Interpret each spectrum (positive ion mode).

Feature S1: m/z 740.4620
87.0436  17 = C4H7O2+ | 89.0592  100 = C4H9O2+ | 107.0698  9 = C4H11O3+ | 117.0905  3 | 130.0857  3 | 131.0699  7 = C6H11O3+ | 133.0855  87 = C6H13O3+ | 175.0959  3 | 177.1116  17 = C8H17O4+
Assignment: [M+NH4]+ of C32H66O17, probably HO-PEG16-OH, OCCOCCOCCOCCOCCOCCOCCOCCOCCOCCOCCOCCOCCOCCOCCOCCO. Confidence 0.84. Retention 4.5 min.
Chance of each structure for C32H66O17 [M+NH4]+: 0.84 HO-PEG16-OH, OCCOCCOCCOCCOCCOCCOCCOCCOCCOCCOCCOCCOCCOCCOCCOCCO; 0.16 none of these

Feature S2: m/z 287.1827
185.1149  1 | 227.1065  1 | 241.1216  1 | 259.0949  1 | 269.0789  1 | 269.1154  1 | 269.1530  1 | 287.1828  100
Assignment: Ion formula probably C13H28NaO5+. Another ion of the same compound would help confirm this. Retention 5.7 min.

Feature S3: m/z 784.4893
87.0436  20 = C4H7O2+ | 89.0592  100 = C4H9O2+ | 107.0698  11 = C4H11O3+ | 117.0906  3 | 130.0856  2 | 131.0701  7 = C6H11O3+ | 133.0855  87 = C6H13O3+ | 151.0964  2 | 175.0956  4 | 177.1116  17 = C8H17O4+
Assignment: [M+NH4]+ of C34H70O18, probably HO-PEG17-OH, OCCOCCOCCOCCOCCOCCOCCOCCOCCOCCOCCOCCOCCOCCOCCOCCOCCO. Confidence 0.87. Retention 4.6 min.
Chance of each structure for C34H70O18 [M+NH4]+: 0.87 HO-PEG17-OH, OCCOCCOCCOCCOCCOCCOCCOCCOCCOCCOCCOCCOCCOCCOCCOCCOCCO; 0.13 none of these

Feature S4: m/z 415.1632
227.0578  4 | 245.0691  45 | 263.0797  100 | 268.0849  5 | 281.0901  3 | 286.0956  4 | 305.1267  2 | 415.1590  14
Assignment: Reads as metal adduct ion. Confidence 0.54. Retention 4.6 min.

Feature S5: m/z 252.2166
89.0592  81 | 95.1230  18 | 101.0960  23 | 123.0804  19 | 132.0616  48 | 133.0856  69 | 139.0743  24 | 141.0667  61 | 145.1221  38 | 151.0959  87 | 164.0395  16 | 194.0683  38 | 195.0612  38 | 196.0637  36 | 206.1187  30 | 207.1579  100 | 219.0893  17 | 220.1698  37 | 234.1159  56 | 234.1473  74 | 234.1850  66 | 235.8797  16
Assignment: C12H30NO4+; most likely C12H26O4 as [M+NH4]+. No structure assigned. Retention 4.8 min.

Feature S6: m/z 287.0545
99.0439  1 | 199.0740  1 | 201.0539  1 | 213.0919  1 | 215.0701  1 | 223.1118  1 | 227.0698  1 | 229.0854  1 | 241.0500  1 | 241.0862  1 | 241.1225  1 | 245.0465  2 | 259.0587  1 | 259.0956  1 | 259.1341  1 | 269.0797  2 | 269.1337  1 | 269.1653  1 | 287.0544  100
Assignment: Ion formula probably C15H11O6+. Retention 4.4 min.

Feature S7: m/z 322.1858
60.0245  7 | 72.0784  4 | 109.1076  5 | 114.0921  6 | 121.0645  7 = C8H9O+ | 134.0974  5 | 137.0949  4 = C9H13O+ | 150.1274  5 = C10H16N+ | 151.0984  5 | 157.0492  100 = C7H9O4+ | 194.0970  13 | 202.1218  5 = C13H16NO+ | 203.0917  20 = C9H15O5+ | 221.0461  9 | 236.1005  5 | 262.1130  6 | 276.1308  5 | 276.1646  10 | 304.0947  5 | 304.1606  18 | 304.1934  14 | 304.2277  11
Assignment: Ion formula probably C14H28NO7+. This spectrum alone may not be enough to confirm it. Confidence 0.58. Retention 6.1 min.

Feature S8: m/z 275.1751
85.1009  1 | 94.0646  1 = C6H8N+ | 123.0434  1 = C7H7O2+ | 133.0280  1 | 137.0592  1 = C8H9O2+ | 151.0389  1 | 173.0710  2 = C10H9N2O+ | 174.0546  7 = C10H8NO2+ | 191.0812  21 = C10H11N2O2+ | 215.0696  1 | 215.1053  1 = C14H15O2+ | 229.0852  1 | 229.1209  1 = C15H17O2+ | 233.0811  1 | 233.1175  1 | 247.0945  1 | 257.0782  1 | 257.1180  1 | 257.1585  1 | 275.1747  100 = C16H23N2O2+ (precursor)
Assignment: C16H23N2O2+; most likely C16H22N2O2 as [M+H]+. No structure assigned. Class: Pyrrolidines. Confidence 0.85. Retention 4.6 min.

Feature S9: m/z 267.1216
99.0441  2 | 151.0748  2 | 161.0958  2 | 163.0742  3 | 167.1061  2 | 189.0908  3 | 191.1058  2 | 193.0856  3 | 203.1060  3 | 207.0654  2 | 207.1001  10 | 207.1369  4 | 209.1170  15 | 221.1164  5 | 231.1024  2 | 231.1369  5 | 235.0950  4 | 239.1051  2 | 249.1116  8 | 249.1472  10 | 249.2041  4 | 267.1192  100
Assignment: Neutral losses: H2O to 249.1116, CH4O to 235.0950, CH2O2 to 221.1164, C2H4O2 to 207.1001. By mass alone: 99.0441 C5H7O2+. No formula scored well. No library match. Retention 4.7 min.

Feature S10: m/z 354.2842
59.0497  34 = C3H7O+ | 63.0330  6 | 70.0653  9 | 101.0595  10 = C5H9O2+ | 103.0746  7 = C5H11O2+ | 117.0906  100 = C6H13O2+ | 137.0592  10 = C8H9O2+ | 148.9481  8 | 152.0700  7 | 153.0922  7 | 175.1328  18 = C9H19O3+ | 193.1429  7 = C9H21O4+ | 195.0620  7 | 212.1488  8 | 232.1700  6 | 309.2271  14 = C15H33O6+ | 318.2255  18 | 336.1208  13 | 336.1502  10 | 336.1840  11 | 336.2540  7 | 339.1100  9
Assignment: C17H40NO6+; most likely C17H36O6 as [M+NH4]+. No structure assigned. This scan alone may not settle the call. Confidence 0.88. Retention 5.0 min.
Chance of each structure for C17H36O6 [M+NH4]+: 0.15 CCOCC(C)OCC(C)OCC(C)OCC(C)OCC(C)O; 0.11 CCOC(C)COC(C)COC(C)COC(C)COC(C)CO; 0.74 none of these

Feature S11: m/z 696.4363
87.0437  18 = C4H7O2+ | 89.0593  100 = C4H9O2+ | 90.0626  3 | 107.0700  8 = C4H11O3+ | 117.0908  3 | 130.0858  2 | 131.0701  6 = C6H11O3+ | 133.0857  93 = C6H13O3+ | 134.0887  4 | 175.0966  3 | 177.1119  19 = C8H17O4+
Assignment: [M+NH4]+ of C30H62O16, probably HO-PEG15-OH, OCCOCCOCCOCCOCCOCCOCCOCCOCCOCCOCCOCCOCCOCCOCCO. Confidence 0.89. Retention 4.4 min.
Chance of each structure for C30H62O16 [M+NH4]+: 0.89 HO-PEG15-OH, OCCOCCOCCOCCOCCOCCOCCOCCOCCOCCOCCOCCOCCOCCOCCO; 0.11 none of these

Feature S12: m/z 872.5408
87.0436  20 = C4H7O2+ | 89.0593  96 = C4H9O2+ | 107.0701  5 = C4H11O3+ | 117.0905  3 | 131.0699  8 = C6H11O3+ | 133.0856  100 = C6H13O3+ | 175.0964  5 = C8H15O4+ | 177.1120  16 = C8H17O4+
Assignment: [M+NH4]+ of C38H78O20, probably OCCOCCOCCOCCOCCOCCOCCOCCOCCOCCOCCOCCOCCOCCOCCOCCOCCOCCOCCO. Class: Organooxygen compounds. Confidence 0.73. Retention 4.8 min.
Chance of each structure for C38H78O20 [M+NH4]+: 0.73 OCCOCCOCCOCCOCCOCCOCCOCCOCCOCCOCCOCCOCCOCCOCCOCCOCCOCCOCCO; 0.27 none of these

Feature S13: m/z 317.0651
302.0421  15 = C15H10O7+• | 303.0457  2 | 317.0653  100 = C16H13O7+ (precursor)
Assignment: Ion formula C16H13O7+; adduct and structure open. Class: Flavonoids. Confidence 1.00. Retention 5.8 min.

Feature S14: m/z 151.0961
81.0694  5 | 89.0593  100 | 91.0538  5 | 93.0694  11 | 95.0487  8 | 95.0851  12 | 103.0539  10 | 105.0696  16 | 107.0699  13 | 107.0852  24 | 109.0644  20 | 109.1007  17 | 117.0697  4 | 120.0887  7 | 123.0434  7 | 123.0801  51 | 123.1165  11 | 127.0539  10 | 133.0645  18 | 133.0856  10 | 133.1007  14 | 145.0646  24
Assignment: Ion formula C6H15O4+; adduct and structure open. May be an in-source fragment. Retention 4.8 min.

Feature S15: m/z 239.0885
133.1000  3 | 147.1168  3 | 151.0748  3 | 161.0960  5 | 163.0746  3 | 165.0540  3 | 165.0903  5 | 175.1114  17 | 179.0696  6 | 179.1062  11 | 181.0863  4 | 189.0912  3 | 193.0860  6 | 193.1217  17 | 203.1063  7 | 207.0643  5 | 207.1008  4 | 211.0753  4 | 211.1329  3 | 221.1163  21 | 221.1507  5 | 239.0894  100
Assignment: Ion formula probably C10H16NaO5+. This spectrum alone may not be enough to confirm it. Retention 4.7 min.

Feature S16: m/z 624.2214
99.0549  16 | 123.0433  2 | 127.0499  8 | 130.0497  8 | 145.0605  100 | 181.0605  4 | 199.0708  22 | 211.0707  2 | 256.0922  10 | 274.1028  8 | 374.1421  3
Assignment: By mass alone: 145.0605 C5H9N2O3+, 130.0497 C5H8NO3+, 127.0499 C5H7N2O2+, 99.0549 C4H7N2O+. Formula candidates: C28H38N3O11S+ (94% of fragment height). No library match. Retention 4.9 min.

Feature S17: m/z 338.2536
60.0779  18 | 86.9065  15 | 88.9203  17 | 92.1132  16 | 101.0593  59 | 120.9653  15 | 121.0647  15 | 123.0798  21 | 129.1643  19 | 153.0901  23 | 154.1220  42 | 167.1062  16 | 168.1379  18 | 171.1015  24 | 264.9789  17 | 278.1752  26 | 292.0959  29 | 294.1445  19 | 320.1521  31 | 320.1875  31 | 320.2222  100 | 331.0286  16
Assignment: Ion formula probably C16H36NO6+. Another ion of the same compound would help confirm this. Retention 5.7 min.

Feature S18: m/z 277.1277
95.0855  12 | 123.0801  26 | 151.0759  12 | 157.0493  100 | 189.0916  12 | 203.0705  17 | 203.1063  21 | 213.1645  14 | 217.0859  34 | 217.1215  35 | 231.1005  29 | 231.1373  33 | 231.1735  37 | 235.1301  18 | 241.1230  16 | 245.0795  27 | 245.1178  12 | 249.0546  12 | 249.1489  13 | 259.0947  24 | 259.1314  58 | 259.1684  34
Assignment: Tentatively Triethyl citrate, CCOC(=O)CC(O)(CC(=O)OCC)C(=O)OCC (C12H20O7, [M+H]+). Retention 6.0 min.

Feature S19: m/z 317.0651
302.0420  16 = C15H10O7+• | 303.0454  2 | 317.0652  100 = C16H13O7+ (precursor)
Assignment: Ion formula C16H13O7+; adduct and structure open. Confidence 1.00. Retention 5.8 min.

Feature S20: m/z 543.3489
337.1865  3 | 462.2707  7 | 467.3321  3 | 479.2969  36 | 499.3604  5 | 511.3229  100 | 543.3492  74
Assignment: Neutral losses: CH4O to 511.3229. No formula scored well. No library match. Retention 5.9 min.

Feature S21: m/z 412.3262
59.0469  21 | 59.0499  55 = C3H7O+ | 99.0805  4 | 101.0598  3 | 103.0750  12 = C5H11O2+ | 104.0791  4 | 115.0753  6 = C6H11O2+ | 117.0906  100 = C6H13O2+ | 118.0950  3 | 135.1014  4 = C6H15O3+ | 137.0595  3 | 175.1324  31 = C9H19O3+ | 193.0840  3 | 193.1451  4 | 229.1416  3 | 233.1745  11 | 251.1849  8 = C12H27O5+ | 292.1149  3 | 307.1188  3 | 367.2696  6 | 388.9958  4 | 407.0099  4
Assignment: C20H46NO7+; most likely C20H42O7 as [M+NH4]+. No structure assigned. Confidence 0.84. Retention 5.8 min.
Chance of each structure for C20H42O7 [M+NH4]+: 0.34 CCOC(C)COC(C)COC(C)COC(C)COC(C)COC(C)CO; 0.25 CCOCC(C)OCC(C)OCC(C)OCC(C)OCC(C)OCC(C)O; 0.41 none of these

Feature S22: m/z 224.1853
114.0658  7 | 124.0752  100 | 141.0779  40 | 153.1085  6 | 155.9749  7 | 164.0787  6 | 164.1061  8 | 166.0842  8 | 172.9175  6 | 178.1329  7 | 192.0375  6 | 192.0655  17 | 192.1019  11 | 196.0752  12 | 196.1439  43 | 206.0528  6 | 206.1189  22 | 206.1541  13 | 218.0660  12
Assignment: Ion formula probably C10H26NO4+. Another ion of the same compound would help confirm this. Retention 4.8 min.

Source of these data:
Source given for the study: environmental samples
Mass spectrometer: LTQ Orbitrap Elite
Method: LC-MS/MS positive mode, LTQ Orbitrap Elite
Latitude and longitude as deposited: 32.54 N, 117.12 W
Setting: coastal air
Site: Border Field
Material: aerosol
Study: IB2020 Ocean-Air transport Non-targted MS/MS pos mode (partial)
